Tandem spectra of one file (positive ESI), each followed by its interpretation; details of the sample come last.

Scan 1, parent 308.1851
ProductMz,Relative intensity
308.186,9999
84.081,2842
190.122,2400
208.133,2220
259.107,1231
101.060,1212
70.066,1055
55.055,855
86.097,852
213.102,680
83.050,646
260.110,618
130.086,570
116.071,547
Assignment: Best ion formula, uncertain: C17H26NO4+. This scan alone may not settle the call. Estimated probability 0.75. Eluted at 2.6 min.
Peak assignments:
  55.055 = C4H7+
  70.066 = C4H8N+
  83.050 = C5H7O+
  84.081 = C5H10N+
  86.097 = C5H12N+
  101.060 = C5H9O2+
  116.071 = C5H10NO2+ (C12H16O2 lost)
  130.086 = C6H12NO2+ (C11H14O2 lost)
  190.122 = C12H16NO+ (C5H10O3 lost)
  208.133 = C12H18NO2+ (C5H8O2 lost)
  308.186 = C17H26NO4+ precursor

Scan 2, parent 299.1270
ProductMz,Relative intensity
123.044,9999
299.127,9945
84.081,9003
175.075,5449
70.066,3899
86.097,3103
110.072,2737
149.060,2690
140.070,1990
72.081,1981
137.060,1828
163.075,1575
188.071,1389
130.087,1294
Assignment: Fragments with one fitting formula: 130.087 C6H12NO2+, 123.044 C7H7O2+, 110.072 C5H8N3+, 86.097 C5H12N+, 84.081 C5H10N+, 72.081 C4H10N+, 70.066 C4H8N+. Often a marker: 110.072 (histidine immonium), 86.097 (leucine or isoleucine immonium), 84.081 (lysine or pipecolate immonium); isomers are possible. No confident formula. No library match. Eluted at 2.5 min.

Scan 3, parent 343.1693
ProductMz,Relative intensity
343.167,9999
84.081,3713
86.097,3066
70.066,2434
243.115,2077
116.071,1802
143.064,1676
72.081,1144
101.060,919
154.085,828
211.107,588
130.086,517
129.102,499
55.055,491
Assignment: Fragments with one fitting formula: 116.071 C5H10NO2+, 101.060 C5H9O2+, 86.097 C5H12N+, 84.081 C5H10N+, 72.081 C4H10N+, 70.066 C4H8N+, 55.055 C4H7+. Often a marker: 86.097 (leucine or isoleucine immonium), 84.081 (lysine or pipecolate immonium), 70.066 (proline immonium); isomers are possible. No confident formula. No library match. Eluted at 2.3 min.

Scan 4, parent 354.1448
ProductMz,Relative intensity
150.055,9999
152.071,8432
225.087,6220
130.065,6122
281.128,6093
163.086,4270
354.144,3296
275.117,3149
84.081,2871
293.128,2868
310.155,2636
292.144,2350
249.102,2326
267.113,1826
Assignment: [M+H]+ of C19H19N3O4; best candidate, uncertain: Cc1ncc(CO)c(C2NC(C(=O)O)Cc3c2[nH]c2ccccc32)c1O. Estimated probability 0.52. Eluted at 2.5 min.
Peak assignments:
  84.081 = C5H10N+
  130.065 = C9H8N+
  150.055 = C8H8NO2+
  152.071 = C8H10NO2+
  163.086 = C9H11N2O+ (C10H9NO3 lost)
  225.087 = C10H13N2O4+ (C9H7N lost)
  249.102 = C16H13N2O+ (C3H7NO3 lost)
  267.113 = C16H15N2O2+ (C3H5NO2 lost)
  281.128 = C17H17N2O2+ (C2H3NO2 lost)
  292.144 = C18H18N3O+ (CH2O3 lost)
  310.155 = C18H20N3O2+ (CO2 lost)
  354.144 = C19H20N3O4+ precursor
Candidates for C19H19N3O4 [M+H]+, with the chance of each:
  Cc1ncc(CO)c(C2NC(C(=O)O)Cc3c2[nH]c2ccccc32)c1O: 0.52
  not listed: 0.48

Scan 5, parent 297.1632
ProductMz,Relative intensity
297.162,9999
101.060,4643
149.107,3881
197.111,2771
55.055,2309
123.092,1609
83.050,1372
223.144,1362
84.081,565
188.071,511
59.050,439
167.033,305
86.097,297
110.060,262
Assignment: Fragments with one fitting formula: 149.107 C9H13N2+, 123.092 C7H11N2+, 110.060 C6H8NO+, 101.060 C5H9O2+, 86.097 C5H12N+, 84.081 C5H10N+, 83.050 C5H7O+, 59.050 C3H7O+. Ranked ion formulas (unconfirmed): C15H25N2O2S+ (77% of fragment height). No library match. Eluted at 2.6 min.

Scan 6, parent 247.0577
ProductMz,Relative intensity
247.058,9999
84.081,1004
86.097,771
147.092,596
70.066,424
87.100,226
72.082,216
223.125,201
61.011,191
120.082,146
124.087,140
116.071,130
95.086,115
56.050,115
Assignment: Fragments with one fitting formula: 124.087 C6H10N3+, 116.071 C5H10NO2+, 95.086 C7H11+, 86.097 C5H12N+, 84.081 C5H10N+, 56.050 C3H6N+. Often a marker: 86.097 (leucine or isoleucine immonium), 84.081 (lysine or pipecolate immonium); isomers are possible. No confident formula. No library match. Eluted at 2.3 min.

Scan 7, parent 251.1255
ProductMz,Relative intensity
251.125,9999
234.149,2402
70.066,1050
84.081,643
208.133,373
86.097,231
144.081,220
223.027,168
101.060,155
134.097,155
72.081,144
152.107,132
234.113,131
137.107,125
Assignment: Fragments with one fitting formula: 144.081 C10H10N+, 134.097 C9H12N+, 101.060 C5H9O2+, 86.097 C5H12N+, 84.081 C5H10N+, 72.081 C4H10N+, 70.066 C4H8N+. Often a marker: 84.081 (lysine or pipecolate immonium), 70.066 (proline immonium); isomers are possible. No confident formula. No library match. Eluted at 2.6 min.

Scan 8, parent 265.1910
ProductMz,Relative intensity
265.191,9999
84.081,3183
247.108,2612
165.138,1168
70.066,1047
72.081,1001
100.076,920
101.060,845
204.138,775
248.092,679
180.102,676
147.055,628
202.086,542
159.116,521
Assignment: Best ion formula, uncertain: C15H25N2O2+. Estimated probability 0.79. Eluted at 2.5 min.
Peak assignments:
  70.066 = C4H8N+ (C11H17NO2 lost)
  72.081 = C4H10N+ (C11H15NO2 lost)
  84.081 = C5H10N+ (C10H15NO2 lost)
  100.076 = C5H10NO+ (C10H15NO lost)
  101.060 = C5H9O2+ (C10H16N2 lost)
  159.116 = C12H15+ (C3H10N2O2 lost)
  165.138 = C10H17N2+ (C5H8O2 lost)
  180.102 = C10H14NO2+ (C5H11N lost)
  204.138 = C13H18NO+ (C2H7NO lost)
  265.191 = C15H25N2O2+ precursor

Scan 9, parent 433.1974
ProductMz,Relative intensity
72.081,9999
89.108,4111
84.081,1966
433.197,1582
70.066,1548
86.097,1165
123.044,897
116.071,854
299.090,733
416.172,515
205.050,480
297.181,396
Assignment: Ranked ion formulas (unconfirmed): C22H29N2O7+ (87% of fragment height); C23H25N6O3+ (88% of fragment height). The first would be C22H28N2O7 as [M+H]+. Under C22H29N2O7+: fragment formulas: 416.172 C22H26NO7+, 205.050 C11H9O4+, 123.044 C7H7O2+, 116.071 C5H10NO2+, 89.108 C4H13N2+, 86.097 C5H12N+, 84.081 C5H10N+, 72.081 C4H10N+, 70.066 C4H8N+. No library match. Eluted at 2.5 min.

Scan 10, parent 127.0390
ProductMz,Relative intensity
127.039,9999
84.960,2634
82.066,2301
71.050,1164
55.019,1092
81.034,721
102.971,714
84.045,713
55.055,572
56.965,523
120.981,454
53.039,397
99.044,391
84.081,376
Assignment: Mass differences fit CO to 99.044, CH2O2 to 81.034, C2H2O3 to 53.039. Fragments with one fitting formula: 99.044 C5H7O2+, 81.034 C5H5O+, 71.050 C4H7O+, 55.055 C4H7+, 55.019 C3H3O+, 53.039 C4H5+. No confident formula. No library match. Eluted at 2.4 min.

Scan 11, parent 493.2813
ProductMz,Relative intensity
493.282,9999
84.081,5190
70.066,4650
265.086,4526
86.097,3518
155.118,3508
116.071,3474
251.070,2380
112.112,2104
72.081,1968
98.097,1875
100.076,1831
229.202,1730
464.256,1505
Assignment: Best ion formula, uncertain: C28H37N4O4+. Estimated probability 0.50. Eluted at 2.6 min.
Peak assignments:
  70.066 = C4H8N+
  72.081 = C4H10N+
  84.081 = C5H10N+
  86.097 = C5H12N+
  98.097 = C6H12N+
  100.076 = C5H10NO+
  112.112 = C7H14N+
  116.071 = C5H10NO2+
  155.118 = C8H15N2O+
  229.202 = C11H25N4O+
  265.086 = C17H13O3+
  464.256 = C27H34N3O4+ (CH3N lost)
  493.282 = C28H37N4O4+ precursor
Candidates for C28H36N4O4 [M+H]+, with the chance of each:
  O=C1C2c3cc(ccc3OC2c2ccc(O)cc2)C2CC(O)=NCCCN1CCCCNCCCN2: 0.21
  not listed: 0.79

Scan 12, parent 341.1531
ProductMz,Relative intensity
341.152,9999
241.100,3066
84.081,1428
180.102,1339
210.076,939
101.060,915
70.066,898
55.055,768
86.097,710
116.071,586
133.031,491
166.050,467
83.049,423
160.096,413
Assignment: Fragments with one fitting formula: 116.071 C5H10NO2+, 101.060 C5H9O2+, 86.097 C5H12N+, 84.081 C5H10N+, 83.049 C5H7O+, 70.066 C4H8N+, 55.055 C4H7+. Often a marker: 86.097 (leucine or isoleucine immonium), 84.081 (lysine or pipecolate immonium), 70.066 (proline immonium); isomers are possible. Ranked ion formulas (unconfirmed): C16H25N2O4S+ (93% of fragment height). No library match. Eluted at 2.5 min.

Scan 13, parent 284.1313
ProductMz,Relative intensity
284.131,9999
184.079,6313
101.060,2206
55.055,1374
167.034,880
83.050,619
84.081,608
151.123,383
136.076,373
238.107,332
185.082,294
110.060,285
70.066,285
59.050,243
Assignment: Ranked ion formulas (unconfirmed): C14H22NO3S+ (79% of fragment height). The first would be C14H21NO3S as [M+H]+. Under C14H22NO3S+: assigned ions: 184.079 C9H14NOS+, 136.076 C8H10NO+, 110.060 C6H8NO+, 101.060 C5H9O2+, 84.081 C5H10N+, 83.050 C5H7O+, 70.066 C4H8N+, 55.055 C4H7+. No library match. Eluted at 2.5 min.

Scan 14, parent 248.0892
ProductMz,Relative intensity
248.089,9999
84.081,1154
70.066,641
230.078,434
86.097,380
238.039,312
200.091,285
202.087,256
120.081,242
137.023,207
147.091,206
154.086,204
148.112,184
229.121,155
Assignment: C11H15NNaO4+; most likely C11H15NO4 as [M+Na]+. No structure assigned. This scan alone may not settle the call. Estimated probability 0.76. Eluted at 2.6 min.
Peak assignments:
  70.066 = C4H8N+ (C7H7NaO4 lost)
  84.081 = C5H10N+ (C6H5NaO4 lost)
  86.097 = C5H12N+ (C6H3NaO4 lost)
  120.081 = C8H10N+ (C3H5NaO4 lost)
  137.023 = C7H5O3+ (C4H10NNaO lost)
  154.086 = C8H12NO2+ (C3H3NaO2 lost)
  200.091 = C9H14NO4+ (C2HNa lost)
  230.078 = C11H13NNaO3+ (H2O lost)
  248.089 = C11H15NNaO4+ precursor
Candidates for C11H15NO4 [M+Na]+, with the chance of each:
  Etilevodopa, CCOC(=O)C(N)Cc1ccc(O)c(O)c1: 0.24
  COC(=O)C1=C(C)NC(C)=C(C(=O)OC)C1: 0.03
  not listed: 0.73

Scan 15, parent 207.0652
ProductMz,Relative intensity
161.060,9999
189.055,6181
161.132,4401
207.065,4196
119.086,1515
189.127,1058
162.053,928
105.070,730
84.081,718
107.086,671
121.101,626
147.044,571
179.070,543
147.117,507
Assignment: C11H11O4+; most likely C11H10O4 as [M+H]+. No structure assigned. Estimated probability 0.77. Eluted at 2.3 min.
Peak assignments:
  105.070 = C8H9+ (C3H2O4 lost)
  107.086 = C8H11+ (C3O4 lost)
  119.086 = C9H11+ (C2O4 lost)
  147.044 = C9H7O2+ (C2H4O2 lost)
  161.060 = C10H9O2+ (CH2O2 lost)
  179.070 = C10H11O3+ (CO lost)
  189.055 = C11H9O3+ (H2O lost)
  207.065 = C11H11O4+ precursor

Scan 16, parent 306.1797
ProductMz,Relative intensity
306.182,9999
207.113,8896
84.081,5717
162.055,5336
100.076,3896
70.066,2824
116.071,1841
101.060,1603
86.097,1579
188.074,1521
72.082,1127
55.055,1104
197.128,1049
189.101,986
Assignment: Ranked ion formulas (unconfirmed): C16H24N3O3+ (92% of fragment height). The first would be C16H23N3O3 as [M+H]+. Under C16H24N3O3+: peaks explained: 207.113 C11H15N2O2+, 197.128 C10H17N2O2+, 162.055 C9H8NO2+, 116.071 C5H10NO2+, 101.060 C5H9O2+, 100.076 C5H10NO+, 86.097 C5H12N+, 84.081 C5H10N+, 72.082 C4H10N+, 70.066 C4H8N+, 55.055 C4H7+. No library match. Eluted at 2.3 min.

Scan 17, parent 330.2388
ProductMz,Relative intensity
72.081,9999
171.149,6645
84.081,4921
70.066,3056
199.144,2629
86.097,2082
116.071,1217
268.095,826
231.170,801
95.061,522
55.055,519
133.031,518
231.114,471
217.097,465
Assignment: C16H32N3O4+; most likely C16H31N3O4 as [M+H]+. No structure assigned. Estimated probability 0.95. Eluted at 2.5 min.
Peak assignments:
  55.055 = C4H7+
  70.066 = C4H8N+
  72.081 = C4H10N+
  84.081 = C5H10N+
  86.097 = C5H12N+
  95.061 = C5H7N2+
  116.071 = C5H10NO2+
  171.149 = C9H19N2O+ (C7H13NO3 lost)
  199.144 = C10H19N2O2+ (C6H13NO2 lost)
  231.170 = C11H23N2O3+ (C5H9NO lost)
Candidates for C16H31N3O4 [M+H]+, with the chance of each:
  Val-Val-Leu, CC(C)CC(NC(=O)C(NC(=O)C(N)C(C)C)C(C)C)C(=O)O: 0.29
  Val-Val-Ile, CCC(C)C(NC(=O)C(NC(=O)C(N)C(C)C)C(C)C)C(=O)O: 0.18
  not listed: 0.53

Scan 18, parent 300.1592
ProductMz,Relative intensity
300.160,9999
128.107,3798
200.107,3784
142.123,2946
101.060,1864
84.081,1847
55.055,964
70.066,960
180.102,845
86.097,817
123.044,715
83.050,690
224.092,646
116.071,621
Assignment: Ion formula C18H22NO3+; adduct and structure open. This scan alone may not settle the call. Estimated probability 0.94. Eluted at 2.6 min.
Peak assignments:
  55.055 = C4H7+
  70.066 = C4H8N+
  83.050 = C5H7O+
  84.081 = C5H10N+
  86.097 = C5H12N+
  101.060 = C5H9O2+ (C13H13NO lost)
  116.071 = C5H10NO2+ (C13H12O lost)
  123.044 = C7H7O2+ (C11H15NO lost)
  128.107 = C7H14NO+ (C11H8O2 lost)
  142.123 = C8H16NO+ (C10H6O2 lost)
  180.102 = C10H14NO2+ (C8H8O lost)
  200.107 = C13H14NO+ (C5H8O2 lost)
  300.160 = C18H22NO3+ precursor

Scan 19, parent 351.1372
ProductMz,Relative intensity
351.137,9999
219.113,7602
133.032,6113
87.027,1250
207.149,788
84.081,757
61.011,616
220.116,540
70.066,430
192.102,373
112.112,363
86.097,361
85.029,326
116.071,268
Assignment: Ranked ion formulas (unconfirmed): C17H23N2O4S+ (97% of fragment height). The first would be C17H22N2O4S as [M+H]+. Under C17H23N2O4S+: fragment formulas: 219.113 C12H15N2O2+, 207.149 C12H19N2O+, 192.102 C11H14NO2+, 133.032 C5H9O2S+, 112.112 C7H14N+, 87.027 C4H7S+, 86.097 C5H12N+, 85.029 C4H5O2+, 84.081 C5H10N+, 70.066 C4H8N+, 61.011 C2H5S+. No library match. Eluted at 2.6 min.

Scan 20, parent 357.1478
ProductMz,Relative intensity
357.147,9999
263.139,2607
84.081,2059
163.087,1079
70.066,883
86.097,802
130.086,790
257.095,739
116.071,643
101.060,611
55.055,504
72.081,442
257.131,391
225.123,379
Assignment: Fragments with one fitting formula: 130.086 C6H12NO2+, 116.071 C5H10NO2+, 101.060 C5H9O2+, 86.097 C5H12N+, 84.081 C5H10N+, 72.081 C4H10N+, 70.066 C4H8N+, 55.055 C4H7+. Often a marker: 86.097 (leucine or isoleucine immonium), 84.081 (lysine or pipecolate immonium), 70.066 (proline immonium); isomers are possible. Ranked ion formulas (unconfirmed): C16H25N2O5S+ (88% of fragment height). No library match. Eluted at 2.6 min.

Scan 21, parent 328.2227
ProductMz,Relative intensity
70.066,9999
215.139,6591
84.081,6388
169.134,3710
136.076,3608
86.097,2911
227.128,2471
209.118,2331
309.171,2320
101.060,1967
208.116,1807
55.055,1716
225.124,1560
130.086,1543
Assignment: Tentatively CCC(C)C(NC(=O)C1CCCN1C(=O)C(N)C(C)C)C(=O)O or a related isomer (C16H29N3O4, [M+H]+). Estimated probability 0.51. Eluted at 2.4 min.
Peak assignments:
  55.055 = C4H7+
  70.066 = C4H8N+
  84.081 = C5H10N+
  86.097 = C5H12N+
  101.060 = C5H9O2+
  130.086 = C6H12NO2+ (C10H18N2O2 lost)
  136.076 = C8H10NO+ (C8H20N2O3 lost)
  169.134 = C9H17N2O+ (C7H13NO3 lost)
  209.118 = C12H17O3+ (C4H13N3O lost)
  215.139 = C10H19N2O3+ (C6H11NO lost)
  225.124 = C11H17N2O3+ (C5H13NO lost)
  227.128 = C12H19O4+ (C4H11N3 lost)
Candidates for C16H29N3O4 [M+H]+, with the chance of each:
  Ile-Pro-Val, CCC(C)C(N)C(=O)N1CCCC1C(=O)NC(C(=O)O)C(C)C: 0.09
  Leu-Pro-Val, CC(C)CC(N)C(=O)N1CCCC1C(=O)NC(C(=O)O)C(C)C: 0.06
  Diprotin B, CC(C)CC(NC(=O)C1CCCN1C(=O)C(N)C(C)C)C(=O)O: 0.05
  CCC(C)C(NC(=O)C1CCCN1C(=O)C(N)C(C)C)C(=O)O: 0.03
  not listed: 0.77

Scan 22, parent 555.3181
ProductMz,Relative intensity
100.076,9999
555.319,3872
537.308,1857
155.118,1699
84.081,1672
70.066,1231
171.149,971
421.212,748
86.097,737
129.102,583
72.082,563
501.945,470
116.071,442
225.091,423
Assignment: Mass differences fit H2O to 537.308. Fragments with one fitting formula: 171.149 C9H19N2O+, 129.102 C6H13N2O+, 100.076 C5H10NO+, 86.097 C5H12N+, 84.081 C5H10N+, 70.066 C4H8N+. Often a marker: 84.081 (lysine or pipecolate immonium); isomers are possible. Ranked ion formulas (unconfirmed): C30H43N4O6+ (76% of fragment height). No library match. Eluted at 2.5 min.

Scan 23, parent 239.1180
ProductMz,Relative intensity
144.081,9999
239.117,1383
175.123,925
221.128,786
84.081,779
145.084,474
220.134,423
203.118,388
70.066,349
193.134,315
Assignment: Best ion formula, uncertain: C15H15N2O+. The call may need more than this one scan. Estimated probability 0.71. Eluted at 2.5 min.
Peak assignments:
  84.081 = C5H10N+ (C10H5NO lost)
  144.081 = C10H10N+ (C5H5NO lost)
  239.117 = C15H15N2O+ precursor

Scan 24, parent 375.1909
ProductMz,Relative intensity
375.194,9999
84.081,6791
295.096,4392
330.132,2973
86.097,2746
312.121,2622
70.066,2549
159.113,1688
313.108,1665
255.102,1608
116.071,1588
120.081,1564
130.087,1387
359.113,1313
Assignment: Fragments with one fitting formula: 130.087 C6H12NO2+, 120.081 C8H10N+, 116.071 C5H10NO2+, 86.097 C5H12N+, 84.081 C5H10N+, 70.066 C4H8N+. Often a marker: 120.081 (phenylalanine immonium), 86.097 (leucine or isoleucine immonium), 84.081 (lysine or pipecolate immonium); isomers are possible. No confident formula. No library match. Eluted at 2.4 min.

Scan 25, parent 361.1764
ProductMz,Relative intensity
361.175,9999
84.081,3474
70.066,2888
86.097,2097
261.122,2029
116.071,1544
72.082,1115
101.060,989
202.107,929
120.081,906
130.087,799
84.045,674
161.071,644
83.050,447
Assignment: Fragments with one fitting formula: 130.087 C6H12NO2+, 120.081 C8H10N+, 116.071 C5H10NO2+, 101.060 C5H9O2+, 86.097 C5H12N+, 84.081 C5H10N+, 84.045 C4H6NO+, 83.050 C5H7O+, 72.082 C4H10N+, 70.066 C4H8N+. Often a marker: 120.081 (phenylalanine immonium), 86.097 (leucine or isoleucine immonium), 84.081 (lysine or pipecolate immonium); isomers are possible. No confident formula. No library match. Eluted at 2.6 min.

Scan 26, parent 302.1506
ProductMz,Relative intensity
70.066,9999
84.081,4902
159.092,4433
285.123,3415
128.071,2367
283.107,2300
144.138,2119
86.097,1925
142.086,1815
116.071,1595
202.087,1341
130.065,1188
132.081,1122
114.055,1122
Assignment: [M+H]+ of C16H19N3O3; probably trp-pro, NC(Cc1c[nH]c2ccccc12)C(=O)N1CCCC1C(=O)O or a near isomer. Class: Carboxylic acids and derivatives. Estimated probability 0.87. Eluted at 2.5 min.
Peak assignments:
  70.066 = C4H8N+
  84.081 = C5H10N+
  86.097 = C5H12N+
  114.055 = C5H8NO2+ (C11H12N2O lost)
  116.071 = C5H10NO2+ (C11H10N2O lost)
  128.071 = C6H10NO2+ (C10H10N2O lost)
  130.065 = C9H8N+ (C7H12N2O3 lost)
  132.081 = C9H10N+ (C7H10N2O3 lost)
  142.086 = C7H12NO2+ (C9H8N2O lost)
  159.092 = C10H11N2+ (C6H9NO3 lost)
  202.087 = C12H12NO2+ (C4H8N2O lost)
  285.123 = C16H17N2O3+ (NH3 lost)
Candidates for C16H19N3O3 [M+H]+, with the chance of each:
  trp-pro, NC(Cc1c[nH]c2ccccc12)C(=O)N1CCCC1C(=O)O: 0.87
  not listed: 0.13

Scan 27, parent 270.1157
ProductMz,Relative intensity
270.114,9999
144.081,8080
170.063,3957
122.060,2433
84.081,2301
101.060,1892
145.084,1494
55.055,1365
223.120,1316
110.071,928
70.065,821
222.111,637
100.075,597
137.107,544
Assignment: Ranked ion formulas (unconfirmed): C13H20NO3S+ (71% of fragment height). The first would be C13H19NO3S as [M+H]+. Under C13H20NO3S+: fragments: 170.063 C8H12NOS+, 144.081 C10H10N+, 122.060 C7H8NO+, 101.060 C5H9O2+, 100.075 C5H10NO+, 84.081 C5H10N+, 70.065 C4H8N+, 55.055 C4H7+. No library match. Eluted at 2.4 min.

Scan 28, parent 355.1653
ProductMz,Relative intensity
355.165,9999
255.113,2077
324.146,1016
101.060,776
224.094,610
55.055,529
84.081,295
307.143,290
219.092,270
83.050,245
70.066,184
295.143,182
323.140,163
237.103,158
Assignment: Ranked ion formulas (unconfirmed): C20H23N2O4+ (88% of fragment height). The first would be C20H22N2O4 as [M+H]+. Under C20H23N2O4+: peaks explained: 323.140 C19H19N2O3+, 255.113 C15H15N2O2+, 237.103 C15H13N2O+, 219.092 C15H11N2+, 101.060 C5H9O2+, 84.081 C5H10N+, 83.050 C5H7O+, 70.066 C4H8N+, 55.055 C4H7+. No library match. Eluted at 2.3 min.

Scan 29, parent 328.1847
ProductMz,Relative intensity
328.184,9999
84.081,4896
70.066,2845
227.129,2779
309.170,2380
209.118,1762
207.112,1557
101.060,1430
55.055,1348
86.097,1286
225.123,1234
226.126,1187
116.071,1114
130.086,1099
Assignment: Fragments with one fitting formula: 116.071 C5H10NO2+, 101.060 C5H9O2+, 86.097 C5H12N+, 84.081 C5H10N+, 70.066 C4H8N+, 55.055 C4H7+. Often a marker: 86.097 (leucine or isoleucine immonium), 84.081 (lysine or pipecolate immonium), 70.066 (proline immonium); isomers are possible. No confident formula. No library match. Eluted at 2.4 min.

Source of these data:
Source: Rattus norvegicus
MS platform: Q Exactive
Method: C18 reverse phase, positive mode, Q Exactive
Strain: Sprague Dawley
Extract: methanol-water methanol-water (1:1)
Time: time point 1
Latitude and longitude as deposited: 42.06 N, 87.67 W
Treatment: control diet
Material: feces
Study: ONR Primary - Stool and Plasma
